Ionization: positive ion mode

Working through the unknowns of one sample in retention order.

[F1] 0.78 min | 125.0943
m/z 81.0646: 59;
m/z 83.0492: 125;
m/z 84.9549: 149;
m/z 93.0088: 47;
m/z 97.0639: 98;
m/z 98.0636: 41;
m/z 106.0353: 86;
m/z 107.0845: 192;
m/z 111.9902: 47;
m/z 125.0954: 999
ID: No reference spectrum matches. No formula scored well. Losses from the precursor: H2O to 107.0845, C2H4 to 97.0639. By mass alone: 83.0492 C5H7O+.

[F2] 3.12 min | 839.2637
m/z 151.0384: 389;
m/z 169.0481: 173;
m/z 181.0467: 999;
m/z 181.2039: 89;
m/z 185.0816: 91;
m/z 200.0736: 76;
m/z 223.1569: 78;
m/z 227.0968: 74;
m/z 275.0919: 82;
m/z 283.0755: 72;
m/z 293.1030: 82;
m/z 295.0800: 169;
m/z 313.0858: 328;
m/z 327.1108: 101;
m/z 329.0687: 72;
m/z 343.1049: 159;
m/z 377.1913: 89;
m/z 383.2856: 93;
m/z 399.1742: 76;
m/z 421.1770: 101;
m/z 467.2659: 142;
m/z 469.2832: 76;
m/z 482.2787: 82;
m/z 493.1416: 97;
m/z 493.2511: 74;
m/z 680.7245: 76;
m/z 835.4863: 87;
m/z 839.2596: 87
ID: The ion is C38H47O21+. This scan alone may not settle the call.

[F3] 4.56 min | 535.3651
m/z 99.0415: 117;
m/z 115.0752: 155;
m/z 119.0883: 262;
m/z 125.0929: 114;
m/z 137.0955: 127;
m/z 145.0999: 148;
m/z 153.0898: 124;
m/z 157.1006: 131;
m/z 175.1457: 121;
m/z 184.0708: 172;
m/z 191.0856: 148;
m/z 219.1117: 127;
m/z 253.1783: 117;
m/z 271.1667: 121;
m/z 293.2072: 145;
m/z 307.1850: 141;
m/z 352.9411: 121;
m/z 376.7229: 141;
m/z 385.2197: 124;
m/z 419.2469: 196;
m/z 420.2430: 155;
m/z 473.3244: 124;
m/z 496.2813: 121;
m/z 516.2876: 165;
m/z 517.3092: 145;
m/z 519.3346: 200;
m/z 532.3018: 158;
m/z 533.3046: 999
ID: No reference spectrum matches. No formula scored well. By mass alone: 157.1006 C12H13+, 115.0752 C6H11O2+.

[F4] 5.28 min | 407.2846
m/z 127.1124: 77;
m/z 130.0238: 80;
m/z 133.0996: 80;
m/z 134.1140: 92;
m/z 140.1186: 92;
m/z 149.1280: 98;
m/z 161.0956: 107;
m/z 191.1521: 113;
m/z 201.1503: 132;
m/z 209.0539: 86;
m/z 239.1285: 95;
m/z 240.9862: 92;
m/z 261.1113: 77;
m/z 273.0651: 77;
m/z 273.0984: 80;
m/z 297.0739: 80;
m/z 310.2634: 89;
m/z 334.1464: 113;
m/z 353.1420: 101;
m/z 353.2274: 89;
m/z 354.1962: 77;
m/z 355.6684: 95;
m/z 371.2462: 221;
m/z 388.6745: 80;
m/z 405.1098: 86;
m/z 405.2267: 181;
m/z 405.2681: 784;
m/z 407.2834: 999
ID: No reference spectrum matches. No formula scored well. By mass alone: 149.1280 C6H17N2O2+.

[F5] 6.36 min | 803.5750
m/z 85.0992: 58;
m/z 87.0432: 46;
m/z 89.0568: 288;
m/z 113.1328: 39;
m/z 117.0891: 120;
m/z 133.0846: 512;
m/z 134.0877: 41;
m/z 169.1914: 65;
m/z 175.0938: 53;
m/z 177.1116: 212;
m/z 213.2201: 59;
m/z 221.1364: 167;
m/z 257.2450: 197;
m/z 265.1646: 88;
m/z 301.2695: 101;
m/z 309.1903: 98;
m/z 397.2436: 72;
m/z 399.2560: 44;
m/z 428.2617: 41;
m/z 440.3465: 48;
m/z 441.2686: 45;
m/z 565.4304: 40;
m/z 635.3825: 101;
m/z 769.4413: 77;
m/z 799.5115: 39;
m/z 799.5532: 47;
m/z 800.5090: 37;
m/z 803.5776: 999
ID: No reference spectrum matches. No formula scored well. By mass alone: 113.1328 C8H17+, 87.0432 C4H7O2+.

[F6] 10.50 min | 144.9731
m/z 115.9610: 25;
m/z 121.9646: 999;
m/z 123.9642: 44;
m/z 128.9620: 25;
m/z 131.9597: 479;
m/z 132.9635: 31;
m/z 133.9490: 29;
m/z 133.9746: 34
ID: Reads as inorganic or metal-containing ion.
